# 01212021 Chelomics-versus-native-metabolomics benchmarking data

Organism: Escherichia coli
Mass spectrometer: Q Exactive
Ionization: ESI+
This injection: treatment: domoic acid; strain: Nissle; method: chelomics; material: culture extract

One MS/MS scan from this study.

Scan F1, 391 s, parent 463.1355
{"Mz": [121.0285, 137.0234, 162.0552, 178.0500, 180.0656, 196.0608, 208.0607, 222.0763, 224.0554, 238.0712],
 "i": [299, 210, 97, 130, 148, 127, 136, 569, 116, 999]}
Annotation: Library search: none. Candidate ion formulas, none certain: C21H23N2O10+ 0.43.
